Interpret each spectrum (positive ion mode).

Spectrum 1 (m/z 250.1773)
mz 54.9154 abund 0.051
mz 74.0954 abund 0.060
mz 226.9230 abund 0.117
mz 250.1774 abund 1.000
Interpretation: Reads as inorganic or metal-containing ion. This scan alone may not settle the call. Estimated probability 0.78. RT 4.6 min.

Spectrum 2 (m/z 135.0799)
mz 91.0542 abund 0.102 = C7H7+ (loss of C2H4O)
mz 105.0698 abund 0.085 = C8H9+ (loss of CH2O)
mz 107.0491 abund 0.074 = C7H7O+ (loss of C2H4)
mz 107.0854 abund 1.000 = C8H11+ (loss of CO)
mz 135.0802 abund 0.109 = precursor
Interpretation: Likely formula C9H10O ([M+H]+, ion C9H11O+). Estimated probability 0.88. RT 4.6 min.
Candidates for C9H10O [M+H]+, with the chance of each: 3,4-Dimethylbenzaldehyde, Cc1ccc(C=O)cc1C, p=15% | 2,4-Dimethylbenzaldehyde, Cc1ccc(C=O)c(C)c1, p=7% | 3,5-Dimethylbenzaldehyde, Cc1cc(C)cc(C=O)c1, p=4% | none of these, p=74%

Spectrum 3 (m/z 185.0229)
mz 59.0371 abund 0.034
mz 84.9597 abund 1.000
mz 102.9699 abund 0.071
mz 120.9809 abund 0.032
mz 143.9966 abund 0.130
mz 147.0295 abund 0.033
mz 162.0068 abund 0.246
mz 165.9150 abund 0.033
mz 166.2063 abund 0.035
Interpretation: Probably not a sample metabolite as such: calcium adduct ion, CaC5H9N2O3+. Estimated probability 0.93. RT 4.7 min.

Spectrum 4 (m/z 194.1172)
mz 58.0655 abund 0.154 = C3H8N+
mz 71.9521 abund 0.025
mz 84.9597 abund 0.023
mz 107.0486 abund 0.031 = C7H7O+ (loss of C4H9NO)
mz 135.0438 abund 0.544 = C8H7O2+ (loss of C3H9N)
mz 136.0472 abund 0.024
mz 194.1172 abund 1.000 = precursor
Interpretation: Tentatively (4-carboxyphenyl)methyl-trimethylazanium, C[N+](C)(C)Cc1ccc(C(=O)O)cc1 (C11H16NO2, [M]+). Estimated probability 0.57. RT 4.7 min.
Candidates for C11H16NO2 [M]+, with the chance of each: (4-carboxyphenyl)methyl-trimethylazanium, C[N+](C)(C)Cc1ccc(C(=O)O)cc1, p=57% | (3-carboxyphenyl)methyl-trimethylazanium, C[N+](C)(C)Cc1cccc(C(=O)O)c1, p=6% | none of these, p=37%

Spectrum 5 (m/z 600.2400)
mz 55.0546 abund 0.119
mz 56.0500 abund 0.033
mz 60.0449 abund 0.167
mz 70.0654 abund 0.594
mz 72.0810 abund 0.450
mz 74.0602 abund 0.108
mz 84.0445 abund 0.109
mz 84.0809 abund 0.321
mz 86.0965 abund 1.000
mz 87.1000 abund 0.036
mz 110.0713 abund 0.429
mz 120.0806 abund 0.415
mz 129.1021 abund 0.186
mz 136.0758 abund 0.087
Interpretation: Small ions: 136.0758 C8H10NO+, 129.1021 C6H13N2O+, 120.0806 C8H10N+, 110.0713 C5H8N3+, 86.0965 C5H12N+, 84.0809 C5H10N+, 84.0445 C4H6NO+, 74.0602 C3H8NO+, 72.0810 C4H10N+, 70.0654 C4H8N+. Commonly read as 120.0806 (phenylalanine immonium), 110.0713 (histidine immonium), 86.0965 (leucine or isoleucine immonium), though other structures fit. No formula scored well. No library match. RT 4.7 min.

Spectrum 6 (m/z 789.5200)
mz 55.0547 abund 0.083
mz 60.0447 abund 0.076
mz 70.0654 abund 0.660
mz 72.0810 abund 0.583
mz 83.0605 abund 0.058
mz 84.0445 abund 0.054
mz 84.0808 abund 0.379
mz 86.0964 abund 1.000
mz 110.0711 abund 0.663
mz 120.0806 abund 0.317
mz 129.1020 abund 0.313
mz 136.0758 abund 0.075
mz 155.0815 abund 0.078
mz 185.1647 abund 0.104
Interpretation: Small ions: 155.0815 C7H11N2O2+, 136.0758 C8H10NO+, 129.1020 C6H13N2O+, 120.0806 C8H10N+, 110.0711 C5H8N3+, 86.0964 C5H12N+, 84.0808 C5H10N+, 84.0445 C4H6NO+, 83.0605 C4H7N2+, 72.0810 C4H10N+, 70.0654 C4H8N+, 60.0447 C2H6NO+. Commonly read as 120.0806 (phenylalanine immonium), 110.0711 (histidine immonium), 86.0964 (leucine or isoleucine immonium), though other structures fit. No formula scored well. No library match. RT 4.7 min.

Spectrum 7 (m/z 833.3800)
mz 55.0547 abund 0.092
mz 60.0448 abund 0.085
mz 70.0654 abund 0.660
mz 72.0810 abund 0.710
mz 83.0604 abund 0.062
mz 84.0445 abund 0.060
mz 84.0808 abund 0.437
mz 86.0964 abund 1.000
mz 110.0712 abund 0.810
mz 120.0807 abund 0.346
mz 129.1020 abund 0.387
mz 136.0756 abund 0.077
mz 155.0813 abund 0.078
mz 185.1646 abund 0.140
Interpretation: Small ions: 155.0813 C7H11N2O2+, 136.0756 C8H10NO+, 129.1020 C6H13N2O+, 120.0807 C8H10N+, 110.0712 C5H8N3+, 86.0964 C5H12N+, 84.0808 C5H10N+, 84.0445 C4H6NO+, 83.0604 C4H7N2+, 72.0810 C4H10N+, 70.0654 C4H8N+, 60.0448 C2H6NO+. Commonly read as 120.0807 (phenylalanine immonium), 110.0712 (histidine immonium), 86.0964 (leucine or isoleucine immonium), though other structures fit. No formula scored well. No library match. RT 4.7 min.

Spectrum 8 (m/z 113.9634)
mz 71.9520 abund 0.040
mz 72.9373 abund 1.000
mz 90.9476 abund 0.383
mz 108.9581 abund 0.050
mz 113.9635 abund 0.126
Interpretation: Probably not a sample metabolite as such: iron adduct ion, FeC2H4NO+. Estimated probability 0.97. RT 4.7 min.

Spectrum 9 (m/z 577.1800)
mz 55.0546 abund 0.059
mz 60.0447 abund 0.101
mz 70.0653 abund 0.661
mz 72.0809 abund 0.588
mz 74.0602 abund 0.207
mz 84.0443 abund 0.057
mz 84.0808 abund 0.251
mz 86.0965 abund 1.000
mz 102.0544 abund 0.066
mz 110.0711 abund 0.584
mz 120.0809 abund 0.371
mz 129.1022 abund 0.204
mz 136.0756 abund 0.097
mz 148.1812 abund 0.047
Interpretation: Small ions: 136.0756 C8H10NO+, 129.1022 C6H13N2O+, 120.0809 C8H10N+, 110.0711 C5H8N3+, 102.0544 C4H8NO2+, 86.0965 C5H12N+, 84.0808 C5H10N+, 84.0443 C4H6NO+, 74.0602 C3H8NO+, 72.0809 C4H10N+, 70.0653 C4H8N+, 60.0447 C2H6NO+, 55.0546 C4H7+. Commonly read as 120.0809 (phenylalanine immonium), 110.0711 (histidine immonium), 86.0965 (leucine or isoleucine immonium), though other structures fit. No formula scored well. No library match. RT 4.7 min.

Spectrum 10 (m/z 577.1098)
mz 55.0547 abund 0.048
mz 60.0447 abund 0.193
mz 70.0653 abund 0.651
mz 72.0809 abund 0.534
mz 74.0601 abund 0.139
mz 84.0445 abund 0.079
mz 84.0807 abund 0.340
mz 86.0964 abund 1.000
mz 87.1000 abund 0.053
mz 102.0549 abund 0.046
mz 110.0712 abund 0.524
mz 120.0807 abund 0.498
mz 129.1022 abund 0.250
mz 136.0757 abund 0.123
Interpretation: Small ions: 136.0757 C8H10NO+, 129.1022 C6H13N2O+, 120.0807 C8H10N+, 110.0712 C5H8N3+, 86.0964 C5H12N+, 84.0807 C5H10N+, 84.0445 C4H6NO+, 74.0601 C3H8NO+, 72.0809 C4H10N+, 70.0653 C4H8N+, 60.0447 C2H6NO+. Commonly read as 120.0807 (phenylalanine immonium), 110.0712 (histidine immonium), 86.0964 (leucine or isoleucine immonium), though other structures fit. Tentative formulas, best first: C16H25N4O19+, score 0.20. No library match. RT 4.7 min.

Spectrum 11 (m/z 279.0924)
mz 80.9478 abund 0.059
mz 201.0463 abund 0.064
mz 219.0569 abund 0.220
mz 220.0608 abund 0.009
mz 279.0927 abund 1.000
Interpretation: Tentative composition C18H16OP+. RT 4.8 min.

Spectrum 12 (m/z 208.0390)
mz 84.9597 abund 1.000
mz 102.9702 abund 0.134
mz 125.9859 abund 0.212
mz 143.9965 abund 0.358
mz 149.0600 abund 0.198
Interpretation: Reads as inorganic or metal-containing ion. Estimated probability 0.80. RT 4.8 min.

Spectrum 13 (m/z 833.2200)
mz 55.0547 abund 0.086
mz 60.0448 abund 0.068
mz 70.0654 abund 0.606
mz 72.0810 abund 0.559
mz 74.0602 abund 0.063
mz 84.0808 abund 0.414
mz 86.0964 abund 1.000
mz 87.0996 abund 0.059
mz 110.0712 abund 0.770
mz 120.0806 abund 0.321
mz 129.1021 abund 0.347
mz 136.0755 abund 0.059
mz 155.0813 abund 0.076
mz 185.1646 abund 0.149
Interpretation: Small ions: 155.0813 C7H11N2O2+, 136.0755 C8H10NO+, 129.1021 C6H13N2O+, 120.0806 C8H10N+, 110.0712 C5H8N3+, 86.0964 C5H12N+, 84.0808 C5H10N+, 74.0602 C3H8NO+, 72.0810 C4H10N+, 70.0654 C4H8N+, 60.0448 C2H6NO+. Commonly read as 120.0806 (phenylalanine immonium), 110.0712 (histidine immonium), 86.0964 (leucine or isoleucine immonium), though other structures fit. No formula scored well. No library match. RT 4.8 min.

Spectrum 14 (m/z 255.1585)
mz 57.0703 abund 0.099 = C4H9+
mz 84.9598 abund 0.091
mz 95.0854 abund 0.070 = C7H11+
mz 109.1011 abund 0.201 = C8H13+
mz 137.0961 abund 0.076 = C9H13O+
mz 139.0751 abund 0.146 = C8H11O2+
mz 149.1325 abund 0.129 = C11H17+
mz 151.1478 abund 0.130 = C11H19+
mz 158.9277 abund 0.071
mz 167.1427 abund 0.083 = C11H19O+ (loss of C3H4O3)
mz 195.1377 abund 1.000 = C12H19O2+ (loss of C2H4O2)
mz 196.1413 abund 0.080
mz 232.9278 abund 0.123
mz 255.1586 abund 0.080 = precursor
Interpretation: Likely formula C14H22O4 ([M+H]+, ion C14H23O4+). Estimated probability 0.89. RT 4.8 min.

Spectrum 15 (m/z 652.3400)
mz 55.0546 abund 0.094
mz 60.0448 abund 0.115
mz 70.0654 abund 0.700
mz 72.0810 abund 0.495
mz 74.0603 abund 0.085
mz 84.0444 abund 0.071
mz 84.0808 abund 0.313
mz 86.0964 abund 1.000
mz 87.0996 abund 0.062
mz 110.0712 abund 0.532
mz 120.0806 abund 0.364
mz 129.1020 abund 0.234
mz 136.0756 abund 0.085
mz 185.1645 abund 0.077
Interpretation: Small ions: 136.0756 C8H10NO+, 129.1020 C6H13N2O+, 120.0806 C8H10N+, 110.0712 C5H8N3+, 86.0964 C5H12N+, 84.0808 C5H10N+, 84.0444 C4H6NO+, 74.0603 C3H8NO+, 72.0810 C4H10N+, 70.0654 C4H8N+, 60.0448 C2H6NO+. Commonly read as 120.0806 (phenylalanine immonium), 110.0712 (histidine immonium), 86.0964 (leucine or isoleucine immonium), though other structures fit. No formula scored well. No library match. RT 4.8 min.

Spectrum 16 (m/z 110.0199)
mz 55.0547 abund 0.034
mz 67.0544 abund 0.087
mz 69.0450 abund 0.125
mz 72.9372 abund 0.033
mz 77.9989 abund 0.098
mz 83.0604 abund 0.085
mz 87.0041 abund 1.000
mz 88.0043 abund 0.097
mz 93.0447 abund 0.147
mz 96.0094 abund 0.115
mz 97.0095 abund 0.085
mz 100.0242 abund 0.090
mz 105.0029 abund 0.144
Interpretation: Probably not a sample metabolite as such: magnesium adduct ion, MgC2H4N3O+. This scan alone may not settle the call. Estimated probability 0.89. RT 4.9 min.

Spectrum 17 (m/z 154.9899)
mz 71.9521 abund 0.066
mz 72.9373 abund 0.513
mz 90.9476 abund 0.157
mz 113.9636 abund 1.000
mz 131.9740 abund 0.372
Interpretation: Reads as inorganic or metal-containing ion. Estimated probability 0.80. RT 4.9 min.

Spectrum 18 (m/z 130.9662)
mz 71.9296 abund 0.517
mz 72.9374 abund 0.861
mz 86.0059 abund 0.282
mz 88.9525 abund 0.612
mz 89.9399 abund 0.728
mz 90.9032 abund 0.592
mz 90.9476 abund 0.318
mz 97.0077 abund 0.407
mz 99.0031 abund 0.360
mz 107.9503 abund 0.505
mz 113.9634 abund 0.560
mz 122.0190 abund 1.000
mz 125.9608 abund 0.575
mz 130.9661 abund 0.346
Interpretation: Probably not a sample metabolite as such: iron adduct ion, FeC2H5NO2+. Estimated probability 0.97. RT 4.9 min.

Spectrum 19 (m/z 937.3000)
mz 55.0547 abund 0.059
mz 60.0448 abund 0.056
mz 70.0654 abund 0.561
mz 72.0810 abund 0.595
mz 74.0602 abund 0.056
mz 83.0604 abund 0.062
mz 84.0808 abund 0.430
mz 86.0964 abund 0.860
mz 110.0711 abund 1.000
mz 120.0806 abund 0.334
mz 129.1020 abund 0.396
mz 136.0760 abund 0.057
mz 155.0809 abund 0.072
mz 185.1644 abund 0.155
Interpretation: Small ions: 155.0809 C7H11N2O2+, 129.1020 C6H13N2O+, 120.0806 C8H10N+, 110.0711 C5H8N3+, 86.0964 C5H12N+, 84.0808 C5H10N+, 83.0604 C4H7N2+, 74.0602 C3H8NO+, 72.0810 C4H10N+, 70.0654 C4H8N+. Commonly read as 120.0806 (phenylalanine immonium), 110.0711 (histidine immonium), 86.0964 (leucine or isoleucine immonium), though other structures fit. No formula scored well. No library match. RT 4.9 min.

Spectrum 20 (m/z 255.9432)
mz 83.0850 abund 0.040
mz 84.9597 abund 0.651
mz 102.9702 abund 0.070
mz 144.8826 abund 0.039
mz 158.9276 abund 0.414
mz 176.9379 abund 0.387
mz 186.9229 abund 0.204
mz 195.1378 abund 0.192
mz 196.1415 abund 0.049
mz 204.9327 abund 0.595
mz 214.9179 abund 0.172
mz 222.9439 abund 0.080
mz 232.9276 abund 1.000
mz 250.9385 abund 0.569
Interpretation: Reads as inorganic or metal-containing ion. Estimated probability 0.80. RT 4.9 min.

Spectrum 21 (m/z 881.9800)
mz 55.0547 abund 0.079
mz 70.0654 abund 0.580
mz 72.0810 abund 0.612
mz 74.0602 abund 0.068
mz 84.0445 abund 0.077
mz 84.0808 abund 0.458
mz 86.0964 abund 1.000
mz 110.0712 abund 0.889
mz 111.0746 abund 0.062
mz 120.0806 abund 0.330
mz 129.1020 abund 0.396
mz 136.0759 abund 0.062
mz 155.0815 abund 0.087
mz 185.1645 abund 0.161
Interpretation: Small ions: 155.0815 C7H11N2O2+, 136.0759 C8H10NO+, 129.1020 C6H13N2O+, 120.0806 C8H10N+, 110.0712 C5H8N3+, 86.0964 C5H12N+, 84.0808 C5H10N+, 84.0445 C4H6NO+, 74.0602 C3H8NO+, 72.0810 C4H10N+, 70.0654 C4H8N+. Commonly read as 120.0806 (phenylalanine immonium), 110.0712 (histidine immonium), 86.0964 (leucine or isoleucine immonium), though other structures fit. No formula scored well. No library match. RT 5.0 min.

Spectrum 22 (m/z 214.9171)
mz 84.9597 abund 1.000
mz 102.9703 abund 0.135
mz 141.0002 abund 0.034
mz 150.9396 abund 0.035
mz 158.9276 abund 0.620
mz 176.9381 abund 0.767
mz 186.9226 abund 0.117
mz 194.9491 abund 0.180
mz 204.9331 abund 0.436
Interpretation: Reads as inorganic or metal-containing ion. Estimated probability 0.80. RT 5.0 min.

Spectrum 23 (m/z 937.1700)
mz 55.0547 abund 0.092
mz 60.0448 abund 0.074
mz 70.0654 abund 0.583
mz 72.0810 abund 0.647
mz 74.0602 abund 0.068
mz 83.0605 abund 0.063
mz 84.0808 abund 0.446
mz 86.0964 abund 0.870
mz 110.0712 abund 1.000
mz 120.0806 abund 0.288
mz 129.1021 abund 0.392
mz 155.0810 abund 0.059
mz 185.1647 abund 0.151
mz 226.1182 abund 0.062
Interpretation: Small ions: 155.0810 C7H11N2O2+, 129.1021 C6H13N2O+, 120.0806 C8H10N+, 110.0712 C5H8N3+, 86.0964 C5H12N+, 84.0808 C5H10N+, 83.0605 C4H7N2+, 74.0602 C3H8NO+, 72.0810 C4H10N+, 70.0654 C4H8N+, 60.0448 C2H6NO+. Commonly read as 120.0806 (phenylalanine immonium), 110.0712 (histidine immonium), 86.0964 (leucine or isoleucine immonium), though other structures fit. No formula scored well. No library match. RT 5.0 min.

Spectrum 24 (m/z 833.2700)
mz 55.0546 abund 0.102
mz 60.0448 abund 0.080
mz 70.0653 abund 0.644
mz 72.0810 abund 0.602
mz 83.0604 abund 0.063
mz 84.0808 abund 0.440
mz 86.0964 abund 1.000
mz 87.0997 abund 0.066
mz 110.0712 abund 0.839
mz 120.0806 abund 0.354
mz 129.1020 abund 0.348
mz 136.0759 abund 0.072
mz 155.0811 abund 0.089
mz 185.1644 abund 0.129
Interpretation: Small ions: 155.0811 C7H11N2O2+, 136.0759 C8H10NO+, 129.1020 C6H13N2O+, 120.0806 C8H10N+, 110.0712 C5H8N3+, 86.0964 C5H12N+, 84.0808 C5H10N+, 83.0604 C4H7N2+, 72.0810 C4H10N+, 70.0653 C4H8N+. Commonly read as 120.0806 (phenylalanine immonium), 110.0712 (histidine immonium), 86.0964 (leucine or isoleucine immonium), though other structures fit. No formula scored well. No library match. RT 5.0 min.

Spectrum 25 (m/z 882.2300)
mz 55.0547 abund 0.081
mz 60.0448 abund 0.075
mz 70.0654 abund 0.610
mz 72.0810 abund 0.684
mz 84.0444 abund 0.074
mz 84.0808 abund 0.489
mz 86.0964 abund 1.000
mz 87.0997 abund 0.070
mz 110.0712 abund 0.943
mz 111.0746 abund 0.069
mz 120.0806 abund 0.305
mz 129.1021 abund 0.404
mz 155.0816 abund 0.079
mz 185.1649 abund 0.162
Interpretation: Small ions: 155.0816 C7H11N2O2+, 129.1021 C6H13N2O+, 120.0806 C8H10N+, 110.0712 C5H8N3+, 86.0964 C5H12N+, 84.0808 C5H10N+, 84.0444 C4H6NO+, 72.0810 C4H10N+, 70.0654 C4H8N+. Commonly read as 120.0806 (phenylalanine immonium), 110.0712 (histidine immonium), 86.0964 (leucine or isoleucine immonium), though other structures fit. No formula scored well. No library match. RT 5.1 min.

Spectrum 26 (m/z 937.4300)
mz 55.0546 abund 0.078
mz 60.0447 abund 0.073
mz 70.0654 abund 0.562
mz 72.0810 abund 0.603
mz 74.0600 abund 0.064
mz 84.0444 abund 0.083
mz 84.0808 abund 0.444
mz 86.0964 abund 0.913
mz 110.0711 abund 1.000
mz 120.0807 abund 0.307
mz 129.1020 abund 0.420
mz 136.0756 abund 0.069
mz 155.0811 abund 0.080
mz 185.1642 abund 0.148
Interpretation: Small ions: 155.0811 C7H11N2O2+, 136.0756 C8H10NO+, 129.1020 C6H13N2O+, 120.0807 C8H10N+, 110.0711 C5H8N3+, 86.0964 C5H12N+, 84.0808 C5H10N+, 84.0444 C4H6NO+, 74.0600 C3H8NO+, 72.0810 C4H10N+, 70.0654 C4H8N+, 60.0447 C2H6NO+. Commonly read as 120.0807 (phenylalanine immonium), 110.0711 (histidine immonium), 86.0964 (leucine or isoleucine immonium), though other structures fit. No formula scored well. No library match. RT 5.1 min.

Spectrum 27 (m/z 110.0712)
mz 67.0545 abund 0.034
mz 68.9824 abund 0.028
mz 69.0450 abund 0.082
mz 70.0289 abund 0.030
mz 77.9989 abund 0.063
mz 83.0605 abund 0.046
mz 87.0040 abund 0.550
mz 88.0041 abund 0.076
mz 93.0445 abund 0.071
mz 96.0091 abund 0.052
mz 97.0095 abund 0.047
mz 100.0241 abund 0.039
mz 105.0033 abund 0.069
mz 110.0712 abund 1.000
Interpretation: Likely formula C5H7N3 ([M+H]+, ion C5H8N3+). RT 5.1 min.

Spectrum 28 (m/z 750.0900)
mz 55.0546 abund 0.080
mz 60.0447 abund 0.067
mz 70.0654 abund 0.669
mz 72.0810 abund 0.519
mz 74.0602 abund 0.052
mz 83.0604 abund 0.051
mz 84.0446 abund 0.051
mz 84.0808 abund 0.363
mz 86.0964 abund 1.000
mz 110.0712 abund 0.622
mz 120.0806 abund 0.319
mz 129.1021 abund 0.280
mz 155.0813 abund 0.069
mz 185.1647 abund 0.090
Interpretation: Small ions: 155.0813 C7H11N2O2+, 129.1021 C6H13N2O+, 120.0806 C8H10N+, 110.0712 C5H8N3+, 86.0964 C5H12N+, 84.0808 C5H10N+, 84.0446 C4H6NO+, 83.0604 C4H7N2+, 74.0602 C3H8NO+, 72.0810 C4H10N+, 70.0654 C4H8N+, 60.0447 C2H6NO+. Commonly read as 120.0806 (phenylalanine immonium), 110.0712 (histidine immonium), 86.0964 (leucine or isoleucine immonium), though other structures fit. No formula scored well. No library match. RT 5.2 min.

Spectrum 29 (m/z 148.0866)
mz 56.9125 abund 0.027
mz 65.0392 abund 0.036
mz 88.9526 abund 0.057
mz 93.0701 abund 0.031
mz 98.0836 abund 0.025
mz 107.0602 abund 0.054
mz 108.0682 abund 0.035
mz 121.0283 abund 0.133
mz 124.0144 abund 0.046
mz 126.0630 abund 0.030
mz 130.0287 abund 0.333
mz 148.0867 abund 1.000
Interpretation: The ion is C8H10N3+. This scan alone may not settle the call. RT 5.2 min.

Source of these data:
Instrument: Q Exactive
Sample metadata: run type: blank
Data set: ABX 3D Mouse Plates 22-28
Accession: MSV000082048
